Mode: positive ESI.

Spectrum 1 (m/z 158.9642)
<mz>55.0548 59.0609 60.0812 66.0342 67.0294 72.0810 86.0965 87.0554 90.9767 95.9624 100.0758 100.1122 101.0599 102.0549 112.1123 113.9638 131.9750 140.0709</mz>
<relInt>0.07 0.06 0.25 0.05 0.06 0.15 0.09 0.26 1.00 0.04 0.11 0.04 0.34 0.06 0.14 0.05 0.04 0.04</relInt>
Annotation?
Likely inorganic or metal-containing ion. This scan alone may not settle the call. Retention time: 423 s.

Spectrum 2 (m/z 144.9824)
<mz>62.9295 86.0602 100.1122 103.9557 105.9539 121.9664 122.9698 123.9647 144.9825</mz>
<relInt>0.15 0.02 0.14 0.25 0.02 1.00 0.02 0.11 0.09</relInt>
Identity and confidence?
Likely inorganic or metal-containing ion. Retention time: 429 s.

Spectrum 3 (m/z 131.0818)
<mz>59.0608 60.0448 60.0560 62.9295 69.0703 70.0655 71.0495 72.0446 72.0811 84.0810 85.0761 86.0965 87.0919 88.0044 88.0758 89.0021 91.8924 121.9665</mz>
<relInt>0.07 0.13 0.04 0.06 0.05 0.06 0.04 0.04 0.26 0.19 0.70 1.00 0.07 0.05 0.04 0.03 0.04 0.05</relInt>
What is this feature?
Fragment formulas: 87.0919 C4H11N2+, 85.0761 C4H9N2+, 72.0811 C4H10N+, 70.0655 C4H8N+, 60.0448 C2H6NO+, 59.0608 C2H7N2+. Likely formula C5H10N2O2 ([M+H]+, ion C5H11N2O2+). Retention time: 435 s.

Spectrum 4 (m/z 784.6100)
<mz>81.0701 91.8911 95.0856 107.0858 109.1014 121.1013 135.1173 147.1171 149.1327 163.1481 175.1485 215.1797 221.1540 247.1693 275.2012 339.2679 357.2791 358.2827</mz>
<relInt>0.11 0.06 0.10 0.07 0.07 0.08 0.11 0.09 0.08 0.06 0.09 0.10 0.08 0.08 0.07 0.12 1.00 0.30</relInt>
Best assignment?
Fragment formulas: 357.2791 C24H37O2+, 339.2679 C24H35O+, 81.0701 C6H9+. Tentative composition C48H82NO7+. Retention time: 436 s.
Chance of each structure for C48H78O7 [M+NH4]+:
  CC(CCC(=O)O)C1CCC2C3C(O)CC4CC(OC(=O)CCC(C)C5CCC6C7CCC8CC(O)CCC8(C)C7CC(O)C56C)CCC4(C)C3CCC12C (15%)
  CC(CCC(=O)OC1CCC2(C)C(C1)CC(O)C1C2CCC2(C)C(C(C)CCC(=O)O)CCC12)C1CCC2C3C(O)CC4CC(O)CCC4(C)C3CCC12C (12%)
  CC(CCC(=O)OC(=O)CCC(C)C1CCC2C3C(O)CC4CC(O)CCC4(C)C3CCC12C)C1CCC2C3C(O)CC4CC(O)CCC4(C)C3CCC12C (3%)
  something else (70%)

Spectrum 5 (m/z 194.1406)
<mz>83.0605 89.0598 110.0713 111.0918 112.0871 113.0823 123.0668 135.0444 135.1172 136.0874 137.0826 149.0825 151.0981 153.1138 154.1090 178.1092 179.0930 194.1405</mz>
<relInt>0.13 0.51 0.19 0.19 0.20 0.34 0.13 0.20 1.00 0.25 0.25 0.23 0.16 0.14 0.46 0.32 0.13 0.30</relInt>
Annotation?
Fragment formulas: 178.1092 C8H12N5+, 154.1090 C6H12N5+, 136.0874 C7H10N3+, 113.0823 C4H9N4+. Tentative composition C9H16N5+. Retention time: 440 s.

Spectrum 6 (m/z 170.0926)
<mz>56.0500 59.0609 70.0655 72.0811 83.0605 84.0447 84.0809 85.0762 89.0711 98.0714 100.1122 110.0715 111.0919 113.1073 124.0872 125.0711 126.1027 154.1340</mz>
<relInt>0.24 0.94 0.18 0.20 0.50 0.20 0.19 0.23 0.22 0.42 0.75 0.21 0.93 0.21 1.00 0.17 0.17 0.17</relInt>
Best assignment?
Peaks explained: 124.0872 C6H10N3+, 59.0609 C2H7N2+. Likely formula C7H11N3O2 ([M+H]+, ion C7H12N3O2+). Retention time: 446 s.
Chance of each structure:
  1-Methyl-L-histidine, Cn1cnc(CC(N)C(=O)O)c1 as [M+H]+ (6%)
  3-methylhistidine, C[n+]1c[nH]cc1CC(N)C(=O)O as [M+H]+ (6%)
  2-(1H-imidazol-5-ylmethylamino)propanoic acid, CC(NCc1cnc[nH]1)C(=O)O as [M+H]+ (4%)
  something else (84%)

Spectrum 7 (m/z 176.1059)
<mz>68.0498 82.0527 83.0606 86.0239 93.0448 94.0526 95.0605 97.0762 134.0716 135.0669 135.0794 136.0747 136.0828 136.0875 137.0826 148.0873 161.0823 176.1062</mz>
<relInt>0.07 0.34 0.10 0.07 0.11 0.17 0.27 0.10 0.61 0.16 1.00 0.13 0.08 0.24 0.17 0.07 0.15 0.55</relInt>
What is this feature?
Low-mass fragments fit 137.0826 C6H9N4+, 136.0875 C7H10N3+, 134.0716 C7H8N3+. Retention time: 446 s.

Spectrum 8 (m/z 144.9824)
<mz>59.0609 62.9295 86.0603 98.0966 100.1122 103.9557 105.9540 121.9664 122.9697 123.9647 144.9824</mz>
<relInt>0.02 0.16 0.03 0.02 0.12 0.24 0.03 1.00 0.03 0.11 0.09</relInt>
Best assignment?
Likely inorganic or metal-containing ion. Retention time: 451 s.

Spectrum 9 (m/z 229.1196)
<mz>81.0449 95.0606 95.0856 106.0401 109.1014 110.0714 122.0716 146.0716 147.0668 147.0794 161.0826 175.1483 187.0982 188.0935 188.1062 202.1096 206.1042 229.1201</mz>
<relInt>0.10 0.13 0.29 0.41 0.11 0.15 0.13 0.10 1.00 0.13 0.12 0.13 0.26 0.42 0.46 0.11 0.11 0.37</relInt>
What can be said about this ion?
Tentative composition C11H13N6+. This scan alone may not settle the call. Retention time: 452 s.

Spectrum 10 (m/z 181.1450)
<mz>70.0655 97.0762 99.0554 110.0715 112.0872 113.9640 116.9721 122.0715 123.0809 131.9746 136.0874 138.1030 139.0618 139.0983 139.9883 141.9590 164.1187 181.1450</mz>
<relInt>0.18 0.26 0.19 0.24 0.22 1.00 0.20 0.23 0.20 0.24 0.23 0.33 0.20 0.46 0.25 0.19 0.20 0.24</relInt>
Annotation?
Composition C9H17N4+; not identified further. This ion alone may not settle the call. Retention time: 454 s.

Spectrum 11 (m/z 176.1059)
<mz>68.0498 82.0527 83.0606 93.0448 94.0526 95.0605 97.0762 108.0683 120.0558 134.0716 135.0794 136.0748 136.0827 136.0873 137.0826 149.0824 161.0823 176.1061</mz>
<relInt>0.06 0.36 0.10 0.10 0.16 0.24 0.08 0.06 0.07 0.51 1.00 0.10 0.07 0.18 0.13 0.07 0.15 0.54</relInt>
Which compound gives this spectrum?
Low-mass fragments fit 161.0823 C8H9N4+, 136.0873 C7H10N3+, 134.0716 C7H8N3+. Retention time: 457 s.

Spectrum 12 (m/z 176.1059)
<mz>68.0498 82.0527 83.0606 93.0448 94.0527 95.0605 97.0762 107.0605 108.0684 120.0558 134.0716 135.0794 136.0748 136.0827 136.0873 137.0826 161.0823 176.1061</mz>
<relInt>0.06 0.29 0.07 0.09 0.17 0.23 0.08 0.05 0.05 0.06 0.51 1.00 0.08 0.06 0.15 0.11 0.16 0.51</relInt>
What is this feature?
Low-mass fragments fit 161.0823 C8H9N4+, 136.0873 C7H10N3+, 134.0716 C7H8N3+. Retention time: 467 s.

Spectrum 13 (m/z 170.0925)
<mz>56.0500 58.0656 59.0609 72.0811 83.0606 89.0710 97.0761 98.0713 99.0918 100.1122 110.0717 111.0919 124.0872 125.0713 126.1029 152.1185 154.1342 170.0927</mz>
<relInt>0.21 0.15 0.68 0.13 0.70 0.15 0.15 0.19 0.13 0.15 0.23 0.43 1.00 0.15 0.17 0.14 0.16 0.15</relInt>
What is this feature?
Likely formula C7H11N3O2 ([M+H]+, ion C7H12N3O2+). Retention time: 468 s.
Chance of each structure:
  1-Methyl-L-histidine, Cn1cnc(CC(N)C(=O)O)c1 as [M+H]+ (6%)
  3-methylhistidine, C[n+]1c[nH]cc1CC(N)C(=O)O as [M+H]+ (6%)
  2-(1H-imidazol-5-ylmethylamino)propanoic acid, CC(NCc1cnc[nH]1)C(=O)O as [M+H]+ (4%)
  something else (84%)

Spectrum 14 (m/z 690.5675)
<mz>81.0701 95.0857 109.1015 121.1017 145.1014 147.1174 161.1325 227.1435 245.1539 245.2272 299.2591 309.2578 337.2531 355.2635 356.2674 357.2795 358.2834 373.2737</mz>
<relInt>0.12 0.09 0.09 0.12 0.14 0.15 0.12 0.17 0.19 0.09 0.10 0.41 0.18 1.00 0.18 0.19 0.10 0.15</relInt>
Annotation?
Assigned ions: 357.2795 C24H37O2+, 355.2635 C24H35O2+, 309.2578 C23H33+, 245.1539 C16H21O2+. Likely formula C42H72O6 ([M+NH4]+, ion C42H76NO6+). Retention time: 469 s.
Chance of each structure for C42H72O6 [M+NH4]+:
  CCCCCCCCC=CCCCCCCCC(=O)OC1CCC2(C)C(C1)CC(O)C1C2CC(O)C2(C)C(C(C)CCC(=O)O)CCC12 (12%)
  CCCCCCC(O)CCCCCCCCCCC(=O)OC1CCC2(C)C(CCC3C2CC(=O)C2(C)C(C(C)CCC(=O)O)CCC32)C1 (in silico) (5%)
  something else (83%)

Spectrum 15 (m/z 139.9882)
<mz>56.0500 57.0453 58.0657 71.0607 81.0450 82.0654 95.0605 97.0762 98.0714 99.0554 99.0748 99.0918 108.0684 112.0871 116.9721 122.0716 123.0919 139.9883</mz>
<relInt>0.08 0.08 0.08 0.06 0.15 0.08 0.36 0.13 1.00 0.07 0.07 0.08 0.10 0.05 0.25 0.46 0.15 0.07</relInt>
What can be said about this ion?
Unknown. Retention time: 470 s.

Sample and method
Source: Homo sapiens
MS platform: Q Exactive
Study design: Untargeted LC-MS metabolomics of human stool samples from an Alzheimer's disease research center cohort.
Sample: material: stool
Project: U19 Stanford ADRC Samples
